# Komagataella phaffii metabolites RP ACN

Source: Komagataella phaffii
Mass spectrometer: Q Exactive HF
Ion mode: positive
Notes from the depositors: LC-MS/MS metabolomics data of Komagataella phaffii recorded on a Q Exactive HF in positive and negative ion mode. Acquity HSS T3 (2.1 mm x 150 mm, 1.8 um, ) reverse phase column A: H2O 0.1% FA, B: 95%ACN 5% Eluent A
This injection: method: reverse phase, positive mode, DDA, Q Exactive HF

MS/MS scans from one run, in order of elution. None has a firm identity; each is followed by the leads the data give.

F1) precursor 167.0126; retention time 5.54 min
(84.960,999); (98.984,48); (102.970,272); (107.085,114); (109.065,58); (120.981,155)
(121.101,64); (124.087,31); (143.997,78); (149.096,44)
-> Likely inorganic or metal-containing ion.

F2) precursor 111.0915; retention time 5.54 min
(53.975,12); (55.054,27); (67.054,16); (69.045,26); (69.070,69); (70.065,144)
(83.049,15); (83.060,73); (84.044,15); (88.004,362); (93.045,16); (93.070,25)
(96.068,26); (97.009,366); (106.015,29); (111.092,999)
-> Ion formula probably C6H11N2+.

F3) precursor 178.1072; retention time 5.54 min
(58.065,96) (C3H8N+ (loss of C4H8O4)); (72.044,999) (C3H6NO+ (loss of C4H10O3)); (91.054,121); (119.049,266); (150.112,47) (C6H16NO3+ (loss of CO))
-> C7H16NO4+; most likely C7H15NO4 as [M+H]+. No structure assigned.
Candidates for C7H15NO4 [M+H]+, with the chance of each: N-[2-[2-(2-hydroxyethoxy)ethoxy]ethyl]formamide, O=CNCCOCCOCCO, p=48%; something else, p=52%

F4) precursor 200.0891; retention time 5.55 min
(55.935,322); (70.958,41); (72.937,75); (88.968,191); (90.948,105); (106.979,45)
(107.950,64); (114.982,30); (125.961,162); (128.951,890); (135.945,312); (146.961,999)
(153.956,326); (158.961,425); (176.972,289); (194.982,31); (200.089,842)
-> The ion is C7H15NNaO4+. Another ion of the same compound would help confirm this. Some main peaks are unassigned, so the spectrum may be mixed.

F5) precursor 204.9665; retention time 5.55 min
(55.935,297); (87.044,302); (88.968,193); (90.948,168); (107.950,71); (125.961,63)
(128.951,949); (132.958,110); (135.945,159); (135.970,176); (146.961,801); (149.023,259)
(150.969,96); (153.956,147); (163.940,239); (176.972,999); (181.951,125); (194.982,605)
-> Likely inorganic or metal-containing ion.

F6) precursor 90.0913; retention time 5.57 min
(56.965,41); (70.065,64); (72.081,999) (C4H10N+ (loss of H2O)); (73.047,40); (90.091,513) (C4H12NO+ (precursor))
-> Tentatively Dimethylethanolamine, CN(C)CCO or a related isomer (C4H11NO, [M+H]+).
Candidates for C4H11NO [M+H]+, with the chance of each: Dimethylethanolamine, CN(C)CCO, p=48%; something else, p=52%

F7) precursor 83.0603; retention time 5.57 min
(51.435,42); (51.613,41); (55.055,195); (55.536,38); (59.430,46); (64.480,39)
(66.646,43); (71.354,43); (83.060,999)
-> The ion is C4H7N2+. This scan alone may not settle the call.

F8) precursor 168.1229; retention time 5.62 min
(63.060,37); (68.962,42); (84.960,337); (85.963,54); (89.060,999) (C4H9O2+ (loss of C2H9NO2)); (102.971,61)
(105.963,52); (108.089,67); (120.034,42); (120.981,52); (122.060,56); (126.955,344)
(126.972,46); (128.951,49); (133.086,96) (C6H13O3+ (loss of H2O + NH3)); (138.127,37); (144.966,333); (151.096,530) (C6H15O4+ (loss of NH3))
-> Tentatively Triethylene glycol, OCCOCCOCCO or a related isomer (C6H14O4, [M+NH4]+).
Candidates for C6H14O4 [M+NH4]+, with the chance of each: Triethylene glycol, OCCOCCOCCO, p=46%; something else, p=54%
